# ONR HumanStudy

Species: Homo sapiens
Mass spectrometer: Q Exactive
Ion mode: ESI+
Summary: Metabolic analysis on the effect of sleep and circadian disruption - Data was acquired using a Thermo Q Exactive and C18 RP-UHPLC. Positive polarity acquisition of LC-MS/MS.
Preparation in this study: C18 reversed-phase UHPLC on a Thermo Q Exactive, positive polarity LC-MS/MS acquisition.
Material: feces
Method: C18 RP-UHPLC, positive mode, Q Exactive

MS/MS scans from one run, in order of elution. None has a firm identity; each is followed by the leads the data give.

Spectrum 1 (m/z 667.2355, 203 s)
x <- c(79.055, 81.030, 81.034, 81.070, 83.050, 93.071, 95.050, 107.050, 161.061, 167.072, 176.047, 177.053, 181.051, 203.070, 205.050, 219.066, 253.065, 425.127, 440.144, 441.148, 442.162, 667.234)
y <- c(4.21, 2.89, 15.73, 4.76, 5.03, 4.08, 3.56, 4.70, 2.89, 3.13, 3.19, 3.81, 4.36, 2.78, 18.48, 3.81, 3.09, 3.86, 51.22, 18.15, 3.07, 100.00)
assignment <- c("C6H7+", "C3H6NaO+", "C5H5O+", "C6H9+", "C5H7O+", "C7H9+", "C6H7O+", "C7H7O+", "C10H9O2+", NA, NA, NA, "C9H9O4+", "C12H11O3+", "C11H9O4+", "C12H11O4+", NA, NA, NA, NA, NA, "precursor")
Ion C33H40NaO13+, likely [M+Na]+ of C33H40O13; structure open. (p = 0.80).
Ranked candidates for C33H40O13 [M+Na]+: 0.38 COc1cc(C2OCC3C(c4cc(OC)c(OC(CO)C(O)c5ccc(OC)c(O)c5OC)c(OC)c4)OCC23)cc(OC)c1O; 0.17 COc1cc(C(O)C(CO)Oc2c(OC)cc(C3OCC4C(c5cc(OC)c(O)c(OC)c5)OCC34)cc2OC)cc(OC)c1O; 0.45 other

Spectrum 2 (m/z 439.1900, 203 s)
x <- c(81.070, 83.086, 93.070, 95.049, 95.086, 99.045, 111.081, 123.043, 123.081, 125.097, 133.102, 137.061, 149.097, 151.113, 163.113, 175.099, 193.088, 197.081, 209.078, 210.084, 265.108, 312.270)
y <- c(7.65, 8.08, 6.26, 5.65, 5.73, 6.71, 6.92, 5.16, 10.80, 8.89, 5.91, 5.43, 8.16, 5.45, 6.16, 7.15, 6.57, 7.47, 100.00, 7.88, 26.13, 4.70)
Low-mass fragments fit 149.097 C10H13O+, 133.102 C10H13+, 125.097 C8H13O+, 95.086 C7H11+, 93.070 C7H9+, 83.086 C6H11+, 81.070 C6H9+. No confident formula. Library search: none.

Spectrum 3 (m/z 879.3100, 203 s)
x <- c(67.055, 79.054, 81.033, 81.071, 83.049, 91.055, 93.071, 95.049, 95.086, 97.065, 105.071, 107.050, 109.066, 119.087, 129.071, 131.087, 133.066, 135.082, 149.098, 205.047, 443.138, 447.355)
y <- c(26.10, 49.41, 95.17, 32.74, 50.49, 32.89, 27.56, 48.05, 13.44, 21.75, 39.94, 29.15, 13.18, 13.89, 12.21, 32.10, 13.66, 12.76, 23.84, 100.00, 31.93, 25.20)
Low-mass fragments fit 129.071 C10H9+, 119.087 C9H11+, 107.050 C7H7O+, 105.071 C8H9+, 95.086 C7H11+, 93.071 C7H9+, 91.055 C7H7+, 81.071 C6H9+, 79.054 C6H7+, 67.055 C5H7+. No confident formula. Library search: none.

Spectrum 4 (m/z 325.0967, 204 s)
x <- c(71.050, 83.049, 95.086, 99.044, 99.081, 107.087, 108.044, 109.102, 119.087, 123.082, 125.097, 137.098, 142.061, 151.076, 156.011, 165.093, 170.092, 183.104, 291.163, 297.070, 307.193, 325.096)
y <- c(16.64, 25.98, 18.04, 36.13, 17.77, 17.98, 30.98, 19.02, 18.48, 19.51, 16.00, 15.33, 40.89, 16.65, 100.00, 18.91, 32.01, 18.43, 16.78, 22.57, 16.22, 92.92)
assignment <- c("C4H7O+", "C5H7O+", "C7H11+", "C5H7O2+", "C6H11O+", "C8H11+", "C6H6NO+", "C8H13+", "C9H11+", "C8H11O+", "C8H13O+", NA, "C5H8N3O2+", "C9H11O2+", "C6H6NO2S+", NA, "C7H12N3O2+", NA, NA, NA, NA, "precursor")
Ion C13H17N4O4S+, likely [M+H]+ of C13H16N4O4S; structure open. Likely class: Benzene and substituted derivatives. This scan alone may not settle the call. (p = 0.92).
Ranked candidates for C13H16N4O4S [M+H]+: 0.08 CCOc1nc(NS(=O)(=O)c2ccc(N)cc2)cc(OC)n1 (in silico); 0.04 CCOc1cc(NS(=O)(=O)c2ccc(N)cc2)nc(OC)n1 (in silico); 0.88 other

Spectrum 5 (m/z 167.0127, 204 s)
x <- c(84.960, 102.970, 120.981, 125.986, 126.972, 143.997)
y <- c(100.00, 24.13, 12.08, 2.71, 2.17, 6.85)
Likely inorganic or metal-containing ion. (p = 0.80)

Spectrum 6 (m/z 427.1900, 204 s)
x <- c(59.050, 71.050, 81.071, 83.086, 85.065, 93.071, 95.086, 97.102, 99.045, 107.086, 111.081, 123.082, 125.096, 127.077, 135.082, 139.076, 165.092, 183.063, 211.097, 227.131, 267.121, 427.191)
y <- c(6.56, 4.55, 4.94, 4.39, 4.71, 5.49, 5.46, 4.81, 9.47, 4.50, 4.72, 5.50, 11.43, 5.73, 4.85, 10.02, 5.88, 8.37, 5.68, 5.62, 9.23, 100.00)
Low-mass fragments fit 127.077 C7H11O2+, 123.082 C8H11O+, 111.081 C7H11O+, 107.086 C8H11+, 99.045 C5H7O2+, 97.102 C7H13+, 95.086 C7H11+, 93.071 C7H9+, 83.086 C6H11+, 81.071 C6H9+, 59.050 C3H7O+. No confident formula. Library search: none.

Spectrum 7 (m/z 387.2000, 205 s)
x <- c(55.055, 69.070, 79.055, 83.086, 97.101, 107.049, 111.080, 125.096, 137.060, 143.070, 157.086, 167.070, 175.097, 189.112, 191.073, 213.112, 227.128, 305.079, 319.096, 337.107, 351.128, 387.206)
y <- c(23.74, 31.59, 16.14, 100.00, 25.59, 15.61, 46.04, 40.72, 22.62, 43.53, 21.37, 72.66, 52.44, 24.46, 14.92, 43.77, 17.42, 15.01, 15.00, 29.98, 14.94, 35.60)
assignment <- c("C4H7+", "C5H9+", "C6H7+", "C6H11+", "C7H13+", "C7H7O+", "C7H11O+", "C8H13O+", "C8H9O2+", "C7H11O3+", "C8H13O3+", "C9H11O3+", "C8H15O4+", "C9H17O4+", NA, "C11H17O4+", "C12H19O4+", NA, NA, NA, NA, "precursor")
Best ion formula, uncertain: C19H31O8+. (p = 0.88)

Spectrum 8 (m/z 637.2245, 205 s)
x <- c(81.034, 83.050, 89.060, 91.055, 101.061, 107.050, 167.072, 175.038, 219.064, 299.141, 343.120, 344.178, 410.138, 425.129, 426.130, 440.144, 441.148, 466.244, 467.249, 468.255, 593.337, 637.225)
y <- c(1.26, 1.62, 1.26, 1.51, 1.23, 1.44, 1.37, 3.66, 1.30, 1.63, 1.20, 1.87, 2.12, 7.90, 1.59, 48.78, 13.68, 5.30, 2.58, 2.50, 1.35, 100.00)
assignment <- c(NA, NA, NA, NA, NA, NA, NA, "C10H7O3+", NA, NA, NA, NA, NA, NA, NA, NA, NA, NA, NA, NA, NA, "precursor")
Best ion formula, uncertain: C32H38NaO12+. (p = 0.79).
Ranked candidates for C32H38O12 [M+Na]+: 0.14 buddlenol C, COc1cc(C(O)C(CO)Oc2c(OC)cc(C3OCC4C(c5cc(OC)c(O)c(OC)c5)OCC34)cc2OC)ccc1O; 0.10 COc1cc(C(O)C(CO)Oc2c(OC)cc(C3OC(c4cc(OC)c(O)c(OC)c4)C4COCC34)cc2OC)ccc1O; 0.07 COc1ccc(C(O)C(CO)Oc2c(OC)cc(C3OCC4C(c5cc(OC)c(O)c(OC)c5)OCC34)cc2OC)cc1O; 0.07 COc1cc(C(O)C(OC)Oc2c(OC)cc(C3OCC4C(c5cc(OC)c(O)c(OC)c5)OCC34)cc2OC)ccc1O; 0.06 COc1cc(C2OCC3C(c4cc(OC)c(OC(CO)C(O)c5cccc(O)c5OC)c(OC)c4)OCC23)cc(OC)c1O; 0.56 other

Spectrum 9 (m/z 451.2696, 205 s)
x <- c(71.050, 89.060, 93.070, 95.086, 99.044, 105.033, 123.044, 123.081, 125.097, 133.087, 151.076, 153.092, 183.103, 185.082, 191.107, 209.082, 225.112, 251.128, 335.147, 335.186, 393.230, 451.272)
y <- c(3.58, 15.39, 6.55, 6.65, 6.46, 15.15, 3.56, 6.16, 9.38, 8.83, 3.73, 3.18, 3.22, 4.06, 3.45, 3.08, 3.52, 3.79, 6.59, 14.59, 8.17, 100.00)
Low-mass fragments fit 153.092 C9H13O2+, 125.097 C8H13O+, 95.086 C7H11+, 93.070 C7H9+, 89.060 C4H9O2+. Formula candidates: C25H39O7+ (score 0.48, explains 100%). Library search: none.

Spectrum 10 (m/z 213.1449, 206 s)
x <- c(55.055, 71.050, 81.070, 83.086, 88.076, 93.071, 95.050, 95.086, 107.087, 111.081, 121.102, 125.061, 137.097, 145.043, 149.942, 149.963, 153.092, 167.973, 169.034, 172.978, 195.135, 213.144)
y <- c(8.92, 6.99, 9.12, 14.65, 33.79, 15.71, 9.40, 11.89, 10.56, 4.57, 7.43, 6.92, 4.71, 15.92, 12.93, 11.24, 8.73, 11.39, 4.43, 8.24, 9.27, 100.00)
Best ion formula, uncertain: C10H22NaO3+. Another ion of the same compound would help confirm this.

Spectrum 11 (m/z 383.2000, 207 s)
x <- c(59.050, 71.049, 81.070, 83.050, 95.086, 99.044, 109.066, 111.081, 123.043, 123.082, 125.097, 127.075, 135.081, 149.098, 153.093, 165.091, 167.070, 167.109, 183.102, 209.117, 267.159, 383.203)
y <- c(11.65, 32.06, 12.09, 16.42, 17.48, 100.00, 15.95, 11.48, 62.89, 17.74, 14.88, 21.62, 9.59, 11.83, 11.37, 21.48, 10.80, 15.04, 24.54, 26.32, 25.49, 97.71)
Low-mass fragments fit 125.097 C8H13O+, 123.082 C8H11O+, 111.081 C7H11O+, 109.066 C7H9O+, 95.086 C7H11+, 83.050 C5H7O+, 81.070 C6H9+, 59.050 C3H7O+. No confident formula. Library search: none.

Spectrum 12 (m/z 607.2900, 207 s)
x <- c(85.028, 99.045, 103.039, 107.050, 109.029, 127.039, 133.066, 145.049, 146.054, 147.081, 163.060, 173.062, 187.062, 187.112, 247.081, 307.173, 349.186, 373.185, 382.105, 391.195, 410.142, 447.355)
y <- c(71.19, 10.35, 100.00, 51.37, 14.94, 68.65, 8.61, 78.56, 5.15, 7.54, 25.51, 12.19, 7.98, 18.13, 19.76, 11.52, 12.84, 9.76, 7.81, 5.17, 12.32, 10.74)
Low-mass fragments fit 109.029 C6H5O2+, 107.050 C7H7O+, 103.039 C4H7O3+, 99.045 C5H7O2+, 85.028 C4H5O2+. No confident formula. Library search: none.

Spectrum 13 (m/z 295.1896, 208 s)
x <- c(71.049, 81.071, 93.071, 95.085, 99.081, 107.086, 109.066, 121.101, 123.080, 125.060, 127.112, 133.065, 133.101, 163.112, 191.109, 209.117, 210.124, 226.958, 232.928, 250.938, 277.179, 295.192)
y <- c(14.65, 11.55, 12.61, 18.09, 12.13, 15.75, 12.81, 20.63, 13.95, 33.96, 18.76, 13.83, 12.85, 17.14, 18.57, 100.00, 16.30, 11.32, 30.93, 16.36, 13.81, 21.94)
assignment <- c("C4H7O+", "C6H9+", "C7H9+", "C7H11+", "C6H11O+", "C8H11+", "C7H9O+", "C9H13+", "C8H11O+", "C7H9O2+", "C8H15O+", "C9H9O+", "C10H13+", "C11H15O+", NA, "C12H17O3+", NA, NA, NA, NA, "C17H25O3+", "precursor")
Ion C17H27O4+, likely [M+H]+ of C17H26O4; structure open. (p = 0.86)

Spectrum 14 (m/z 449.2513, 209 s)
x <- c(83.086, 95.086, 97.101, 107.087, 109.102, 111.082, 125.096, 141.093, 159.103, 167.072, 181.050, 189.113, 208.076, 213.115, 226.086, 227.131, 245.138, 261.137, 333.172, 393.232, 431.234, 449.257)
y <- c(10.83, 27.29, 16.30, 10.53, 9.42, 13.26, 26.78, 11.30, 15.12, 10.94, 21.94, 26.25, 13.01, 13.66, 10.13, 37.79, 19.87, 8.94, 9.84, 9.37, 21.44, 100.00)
Low-mass fragments fit 111.082 C7H11O+, 109.102 C8H13+, 107.087 C8H11+, 97.101 C7H13+, 95.086 C7H11+, 83.086 C6H11+. No confident formula. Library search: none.

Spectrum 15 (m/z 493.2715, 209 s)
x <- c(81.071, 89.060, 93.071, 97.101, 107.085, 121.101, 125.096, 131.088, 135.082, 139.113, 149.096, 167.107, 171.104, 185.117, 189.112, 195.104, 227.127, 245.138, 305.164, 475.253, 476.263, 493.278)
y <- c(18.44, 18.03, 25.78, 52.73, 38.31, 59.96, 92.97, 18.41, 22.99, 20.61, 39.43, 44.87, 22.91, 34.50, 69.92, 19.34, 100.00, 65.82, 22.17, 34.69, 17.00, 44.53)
Low-mass fragments fit 121.101 C9H13+, 107.085 C8H11+, 97.101 C7H13+, 93.071 C7H9+, 89.060 C4H9O2+, 81.071 C6H9+. Formula candidates: C26H41N2O5S+ (score 0.19, explains 88%). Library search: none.

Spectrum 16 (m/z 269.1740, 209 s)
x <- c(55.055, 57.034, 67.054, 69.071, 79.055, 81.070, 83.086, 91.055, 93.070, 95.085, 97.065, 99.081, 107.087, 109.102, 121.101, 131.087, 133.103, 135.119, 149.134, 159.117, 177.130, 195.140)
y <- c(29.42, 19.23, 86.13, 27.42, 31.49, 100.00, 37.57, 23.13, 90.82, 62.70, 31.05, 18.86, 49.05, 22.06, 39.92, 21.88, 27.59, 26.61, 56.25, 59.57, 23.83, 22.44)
Formula candidates: C15H25O4+ (score 0.86, explains 75%). If C15H25O4+: peaks explained: 159.117 C12H15+, 121.101 C9H13+, 109.102 C8H13+, 107.087 C8H11+, 99.081 C6H11O+, 97.065 C6H9O+, 95.085 C7H11+, 93.070 C7H9+, 91.055 C7H7+, 83.086 C6H11+, 81.070 C6H9+, 79.055 C6H7+, 69.071 C5H9+, 67.054 C5H7+, 57.034 C3H5O+, 55.055 C4H7+. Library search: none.

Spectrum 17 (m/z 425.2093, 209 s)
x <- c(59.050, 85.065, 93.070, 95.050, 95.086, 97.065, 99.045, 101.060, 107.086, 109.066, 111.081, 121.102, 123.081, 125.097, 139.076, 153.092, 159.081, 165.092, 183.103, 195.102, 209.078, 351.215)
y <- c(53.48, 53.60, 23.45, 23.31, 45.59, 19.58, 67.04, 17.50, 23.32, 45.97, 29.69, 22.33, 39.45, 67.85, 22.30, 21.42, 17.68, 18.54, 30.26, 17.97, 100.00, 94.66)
Low-mass fragments fit 125.097 C8H13O+, 121.102 C9H13+, 109.066 C7H9O+, 107.086 C8H11+, 95.086 C7H11+, 93.070 C7H9+, 59.050 C3H7O+. No confident formula. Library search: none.

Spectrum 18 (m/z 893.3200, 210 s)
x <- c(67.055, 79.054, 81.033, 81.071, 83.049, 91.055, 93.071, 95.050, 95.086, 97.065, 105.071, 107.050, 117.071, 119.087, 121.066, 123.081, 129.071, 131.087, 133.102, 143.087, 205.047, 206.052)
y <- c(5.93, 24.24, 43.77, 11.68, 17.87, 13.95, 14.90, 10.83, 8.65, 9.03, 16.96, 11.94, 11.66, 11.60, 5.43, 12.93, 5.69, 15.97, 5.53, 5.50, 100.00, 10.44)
Low-mass fragments fit 133.102 C10H13+, 123.081 C8H11O+, 121.066 C8H9O+, 117.071 C9H9+, 107.050 C7H7O+, 105.071 C8H9+, 95.086 C7H11+, 93.071 C7H9+, 91.055 C7H7+, 81.071 C6H9+, 79.054 C6H7+, 67.055 C5H7+. No confident formula. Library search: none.

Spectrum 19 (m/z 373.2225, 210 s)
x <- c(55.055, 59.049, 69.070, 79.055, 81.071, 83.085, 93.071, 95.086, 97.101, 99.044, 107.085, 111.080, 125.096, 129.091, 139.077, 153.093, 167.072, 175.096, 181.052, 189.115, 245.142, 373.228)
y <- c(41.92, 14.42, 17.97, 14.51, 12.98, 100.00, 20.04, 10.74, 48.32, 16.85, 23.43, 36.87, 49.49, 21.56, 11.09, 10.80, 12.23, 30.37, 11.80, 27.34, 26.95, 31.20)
assignment <- c("C4H7+", "C3H7O+", "C5H9+", "C6H7+", "C6H9+", "C6H11+", "C7H9+", "C7H11+", "C7H13+", "C5H7O2+", "C8H11+", "C7H11O+", "C8H13O+", "C7H13O2+", NA, NA, NA, "C8H15O4+", NA, NA, NA, NA)
Best ion formula, uncertain: C19H33O7+. (p = 0.88)

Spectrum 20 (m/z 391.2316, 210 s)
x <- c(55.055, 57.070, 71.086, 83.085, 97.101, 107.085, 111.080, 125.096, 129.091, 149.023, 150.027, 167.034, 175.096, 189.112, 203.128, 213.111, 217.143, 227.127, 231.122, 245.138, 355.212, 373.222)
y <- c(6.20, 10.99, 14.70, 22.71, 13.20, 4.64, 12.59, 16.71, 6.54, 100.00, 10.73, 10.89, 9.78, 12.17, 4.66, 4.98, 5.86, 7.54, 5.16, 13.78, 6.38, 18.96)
assignment <- c("C4H7+", "C4H9+", "C5H11+", "C6H11+", "C7H13+", "C8H11+", "C7H11O+", "C8H13O+", "C7H13O2+", "C8H5O3+", NA, "C8H7O4+", "C8H15O4+", "C9H17O4+", "C10H19O4+", "C11H17O4+", "C11H21O4+", "C12H19O4+", "C11H19O5+", "C12H21O5+", "C19H31O6+", "C19H33O7+")
Best ion formula, uncertain: C19H35O8+.

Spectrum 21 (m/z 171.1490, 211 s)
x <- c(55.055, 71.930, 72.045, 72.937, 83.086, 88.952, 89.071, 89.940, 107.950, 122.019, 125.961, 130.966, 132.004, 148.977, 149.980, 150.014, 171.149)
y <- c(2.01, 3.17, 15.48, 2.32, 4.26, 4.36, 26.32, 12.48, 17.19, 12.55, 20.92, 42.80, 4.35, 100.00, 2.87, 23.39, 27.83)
Best ion formula, uncertain: C9H19N2O+. Much of the strong signal is not assigned to this ion.

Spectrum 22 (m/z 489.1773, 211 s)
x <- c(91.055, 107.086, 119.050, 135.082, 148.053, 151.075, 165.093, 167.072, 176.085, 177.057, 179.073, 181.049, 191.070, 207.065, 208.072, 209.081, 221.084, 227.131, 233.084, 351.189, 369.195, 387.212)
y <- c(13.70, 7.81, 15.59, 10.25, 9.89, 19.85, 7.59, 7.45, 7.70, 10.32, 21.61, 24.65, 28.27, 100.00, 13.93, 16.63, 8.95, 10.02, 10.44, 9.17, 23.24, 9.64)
Low-mass fragments fit 107.086 C8H11+, 91.055 C7H7+. No confident formula. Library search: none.
